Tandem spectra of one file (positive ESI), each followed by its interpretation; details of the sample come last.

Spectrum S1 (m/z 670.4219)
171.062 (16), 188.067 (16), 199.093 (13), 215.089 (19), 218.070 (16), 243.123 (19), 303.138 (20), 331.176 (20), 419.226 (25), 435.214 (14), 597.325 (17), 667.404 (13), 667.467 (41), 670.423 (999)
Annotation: The ion is C28H64NO16+. This ion alone may not settle the call. RT = 12.3 min

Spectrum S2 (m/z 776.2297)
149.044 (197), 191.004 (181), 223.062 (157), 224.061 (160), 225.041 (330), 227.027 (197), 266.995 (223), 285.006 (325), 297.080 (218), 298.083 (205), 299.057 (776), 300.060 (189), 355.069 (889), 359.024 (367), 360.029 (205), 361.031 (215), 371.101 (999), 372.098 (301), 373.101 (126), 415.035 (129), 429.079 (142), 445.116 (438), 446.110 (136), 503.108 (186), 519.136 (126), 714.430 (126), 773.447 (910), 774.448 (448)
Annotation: Likely siloxane background ion. Confidence 0.95. RT = 12.7 min

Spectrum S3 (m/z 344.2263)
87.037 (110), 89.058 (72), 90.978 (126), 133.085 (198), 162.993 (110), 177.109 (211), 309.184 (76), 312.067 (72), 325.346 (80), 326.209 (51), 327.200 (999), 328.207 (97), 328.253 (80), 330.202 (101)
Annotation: Likely heptaethylene glycol, OCCOCCOCCOCCOCCOCCOCCO (C14H30O8, [M+NH4]+). A better scan would help confirm this. Confidence 0.75. RT = 14.4 min.
Peaks: m/z 327.200 C14H31O8+ (NH3 lost) | m/z 133.085 C6H13O3+ | m/z 89.058 C4H9O2+
Structure candidates for C14H30O8 [M+NH4]+, most likely first: heptaethylene glycol, OCCOCCOCCOCCOCCOCCOCCO: 75% | something else: 25%

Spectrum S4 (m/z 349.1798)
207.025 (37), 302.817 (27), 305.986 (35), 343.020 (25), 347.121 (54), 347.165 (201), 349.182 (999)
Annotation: Candidate ion formulas, none certain: C23H25O3+ (32% of fragment height). RT = 14.3 min

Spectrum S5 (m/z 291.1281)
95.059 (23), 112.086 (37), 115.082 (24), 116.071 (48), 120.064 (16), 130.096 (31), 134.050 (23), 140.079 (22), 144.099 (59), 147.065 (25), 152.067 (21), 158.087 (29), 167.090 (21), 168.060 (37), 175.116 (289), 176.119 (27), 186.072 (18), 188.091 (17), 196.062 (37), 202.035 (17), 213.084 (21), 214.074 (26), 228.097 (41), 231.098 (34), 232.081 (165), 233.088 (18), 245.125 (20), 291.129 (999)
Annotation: Likely formula C10H18N4O6 ([M+H]+, ion C10H19N4O6+). A better scan would help confirm this. Confidence 0.73. RT = 0.3 min.
Peaks: m/z 291.129 C10H19N4O6+ precursor | m/z 245.125 C9H17N4O4+ (CH2O2 lost) | m/z 233.088 C7H13N4O5+ (C3H6O lost) | m/z 232.081 C9H14NO6+ (CH5N3 lost) | m/z 231.098 C9H15N2O5+ (CH4N2O lost) | m/z 228.097 C9H14N3O4+ (CH5NO2 lost) | m/z 213.084 C4H13N4O6+ (C6H6 lost) | m/z 202.035 C7H8NO6+ (C3H11N3 lost) | m/z 188.091 C8H14NO4+ (C2H5N3O2 lost) | m/z 186.072 C3H12N3O6+ (C7H7N lost) | m/z 168.060 C3H10N3O5+ (C7H9NO lost) | m/z 167.090 C6H15O5+ (C4H4N4O lost) | m/z 130.096 C5H12N3O+ (C5H7NO5 lost) | m/z 120.064 C4H10NO3+ (C6H9N3O3 lost) | m/z 116.071 C5H10NO2+ (C5H9N3O4 lost) | m/z 112.086 C5H10N3+ (C5H9NO6 lost) | m/z 95.059 C5H7N2+ (C5H12N2O6 lost)
Structure candidates for C10H18N4O6 [M+H]+, most likely first: NC(N)=NCCCC(NC(CC(=O)O)C(=O)O)C(=O)O: 18% | Argininosuccinic acid, N=C(NCCCC(N)C(=O)O)NC(CC(=O)O)C(=O)O: 8% | N2-(3-Carboxy-2-hydroxy-1-oxopropyl)arginine, N=C(N)NCCCC(NC(=O)C(O)CC(=O)O)C(=O)O: 4% | N=C(N)NCCCC(NC(=O)CC(O)C(=O)O)C(=O)O: 3% | something else: 67%

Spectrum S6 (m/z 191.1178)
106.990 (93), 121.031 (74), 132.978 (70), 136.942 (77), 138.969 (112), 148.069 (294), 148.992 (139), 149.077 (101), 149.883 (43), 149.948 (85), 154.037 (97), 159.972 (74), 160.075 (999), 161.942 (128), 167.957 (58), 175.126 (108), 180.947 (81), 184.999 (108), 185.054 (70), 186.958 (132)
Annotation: The ion is C11H15N2O+. A better scan would help confirm this. RT = 0.8 min

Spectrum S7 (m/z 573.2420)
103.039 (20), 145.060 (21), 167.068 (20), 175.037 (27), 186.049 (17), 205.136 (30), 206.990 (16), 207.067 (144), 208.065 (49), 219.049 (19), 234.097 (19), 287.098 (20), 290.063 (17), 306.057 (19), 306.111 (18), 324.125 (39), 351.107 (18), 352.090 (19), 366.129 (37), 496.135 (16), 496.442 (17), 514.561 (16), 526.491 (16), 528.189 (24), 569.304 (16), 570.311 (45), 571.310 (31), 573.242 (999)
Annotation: Ion formula probably C29H37N2O10+. A better scan would help confirm this. Confidence 0.73. RT = 2.4 min.
Peaks: m/z 573.242 C29H37N2O10+ precursor | m/z 528.189 C27H30NO10+ (C2H7N lost) | m/z 351.107 C17H19O8+ | m/z 324.125 C12H22NO9+ | m/z 306.111 C19H16NO3+ | m/z 290.063 C14H12NO6+ | m/z 234.097 C9H16NO6+ | m/z 219.049 C8H11O7+ | m/z 175.037 C10H7O3+ | m/z 145.060 C5H9N2O3+ | m/z 103.039 C4H7O3+

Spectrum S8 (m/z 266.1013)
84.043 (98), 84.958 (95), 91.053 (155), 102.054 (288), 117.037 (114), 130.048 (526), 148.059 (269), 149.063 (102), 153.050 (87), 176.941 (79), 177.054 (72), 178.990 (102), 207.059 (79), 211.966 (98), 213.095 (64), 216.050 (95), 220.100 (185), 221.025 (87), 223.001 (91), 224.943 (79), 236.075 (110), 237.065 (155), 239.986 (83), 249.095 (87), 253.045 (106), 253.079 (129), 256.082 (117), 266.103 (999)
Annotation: Likely formula C13H15NO5 ([M+H]+, ion C13H16NO5+). RT = 1.9 min

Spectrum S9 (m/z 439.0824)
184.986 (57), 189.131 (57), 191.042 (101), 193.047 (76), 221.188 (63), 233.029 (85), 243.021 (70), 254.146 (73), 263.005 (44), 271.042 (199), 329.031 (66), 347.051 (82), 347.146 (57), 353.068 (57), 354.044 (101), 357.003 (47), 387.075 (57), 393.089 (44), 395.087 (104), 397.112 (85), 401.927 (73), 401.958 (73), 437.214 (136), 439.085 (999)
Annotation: The ion is C17H20NaO12+. This ion alone may not settle the call. RT = 2.4 min

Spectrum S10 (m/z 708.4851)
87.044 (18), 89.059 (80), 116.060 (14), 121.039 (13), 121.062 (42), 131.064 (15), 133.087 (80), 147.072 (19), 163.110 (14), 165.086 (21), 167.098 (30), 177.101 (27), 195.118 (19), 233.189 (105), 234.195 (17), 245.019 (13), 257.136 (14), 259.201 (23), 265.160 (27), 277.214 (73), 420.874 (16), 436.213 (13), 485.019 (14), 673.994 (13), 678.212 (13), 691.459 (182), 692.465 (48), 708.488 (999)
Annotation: Likely formula C36H66O12 ([M+NH4]+, ion C36H70NO12+). A better scan would help confirm this. Confidence 0.89. RT = 8.6 min.
Peaks: m/z 708.488 C36H70NO12+ precursor | m/z 691.459 C36H67O12+ (NH3 lost) | m/z 436.213 C19H34NO10+ | m/z 277.214 C18H29O2+ | m/z 265.160 C19H21O+ | m/z 257.136 C13H21O5+ | m/z 233.189 C16H25O+ | m/z 195.118 C15H15+ | m/z 163.110 C11H15O+ | m/z 133.087 C6H13O3+ | m/z 89.059 C4H9O2+ | m/z 87.044 C4H7O2+
Structure candidates for C36H66O12 [M+NH4]+, most likely first: Octoxynol-11, CC(C)(C)CC(C)(C)c1ccc(OCCOCCOCCOCCOCCOCCOCCOCCOCCOCCOCCO)cc1: 20% | CCCCCCCCc1ccc(OCCOCCOCCOCCOCCOCCOCCOCCOCCOCCOCCO)cc1: 12% | something else: 68%

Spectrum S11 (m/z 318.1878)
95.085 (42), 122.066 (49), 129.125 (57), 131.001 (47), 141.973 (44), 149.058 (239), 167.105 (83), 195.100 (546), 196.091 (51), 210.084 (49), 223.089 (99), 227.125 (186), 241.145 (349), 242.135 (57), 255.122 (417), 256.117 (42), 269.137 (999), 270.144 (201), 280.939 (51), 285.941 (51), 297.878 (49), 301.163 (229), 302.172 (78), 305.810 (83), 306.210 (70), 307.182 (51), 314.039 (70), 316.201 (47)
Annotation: Likely formula C15H24O6 ([M+NH4]+, ion C15H28NO6+). A better scan would help confirm this. Confidence 0.88. RT = 5.9 min.
Peaks: m/z 301.163 C15H25O6+ (NH3 lost) | m/z 269.137 C14H21O5+ (CH7NO lost) | m/z 256.117 C12H18NO5+ (C3H10O lost) | m/z 255.122 C13H19O5+ (C2H9NO lost) | m/z 227.125 C12H19O4+ (C3H9NO2 lost) | m/z 167.105 C10H15O2+ (C5H13NO4 lost) | m/z 95.085 C7H11+

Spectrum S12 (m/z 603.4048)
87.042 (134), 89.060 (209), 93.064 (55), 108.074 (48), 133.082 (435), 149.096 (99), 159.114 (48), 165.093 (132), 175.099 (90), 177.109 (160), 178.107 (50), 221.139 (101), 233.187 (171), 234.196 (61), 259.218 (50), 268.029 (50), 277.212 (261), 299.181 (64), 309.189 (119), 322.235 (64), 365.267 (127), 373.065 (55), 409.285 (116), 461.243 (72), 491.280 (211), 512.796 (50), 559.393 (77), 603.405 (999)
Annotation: The ion is C32H59O10+. A better scan would help confirm this. RT = 7.8 min

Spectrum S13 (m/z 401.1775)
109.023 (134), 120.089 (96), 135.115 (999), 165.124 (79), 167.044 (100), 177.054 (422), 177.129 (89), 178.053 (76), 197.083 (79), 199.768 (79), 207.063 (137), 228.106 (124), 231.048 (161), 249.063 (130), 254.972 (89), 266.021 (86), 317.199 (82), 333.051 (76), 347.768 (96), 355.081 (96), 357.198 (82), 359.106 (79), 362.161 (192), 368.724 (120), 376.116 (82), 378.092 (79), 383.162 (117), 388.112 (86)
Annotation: Likely formula C19H28O9 ([M+H]+, ion C19H29O9+). A better scan would help confirm this. Confidence 0.82. RT = 2.7 min.
Peaks: m/z 231.048 C9H11O7+ (C10H18O2 lost) | m/z 207.063 C11H11O4+ (C8H18O5 lost) | m/z 177.054 C10H9O3+ | m/z 135.115 C10H15+

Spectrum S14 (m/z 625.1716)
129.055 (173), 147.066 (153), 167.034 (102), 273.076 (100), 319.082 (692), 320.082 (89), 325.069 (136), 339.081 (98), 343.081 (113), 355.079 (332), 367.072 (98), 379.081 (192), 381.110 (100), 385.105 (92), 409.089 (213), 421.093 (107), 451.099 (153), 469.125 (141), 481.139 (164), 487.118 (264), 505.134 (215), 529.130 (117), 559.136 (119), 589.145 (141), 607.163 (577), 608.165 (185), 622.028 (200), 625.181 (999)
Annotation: Neutral losses: H2O to 607.163, 2 H2O to 589.145. Candidate ion formulas, none certain: C35H29O11+ (90% of fragment height); C30H34NaO11S+ (95% of fragment height). The first would be C35H28O11 as [M+H]+. If C35H29O11+: peaks explained: 607.163 C35H27O10+, 589.145 C35H25O9+, 559.136 C34H23O8+, 529.130 C33H21O7+, 481.139 C33H21O4+, 469.125 C28H21O7+, 451.099 C24H19O9+, 421.093 C23H17O8+, 409.089 C22H17O8+, 385.105 C24H17O5+, 381.110 C25H17O4+, 379.081 C21H15O7+, 355.079 C19H15O7+, 343.081 C18H15O7+, 325.069 C18H13O6+, 319.082 C16H15O7+, 273.076 C15H13O5+, 167.034 C8H7O4+, 147.066 C6H11O4+, 129.055 C6H9O3+. RT = 1.9 min

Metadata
Source: Citrus sinensis
Mass spectrometer: maXis 4G
Run details: material: leaf; extract: ethanol (100%)
Project: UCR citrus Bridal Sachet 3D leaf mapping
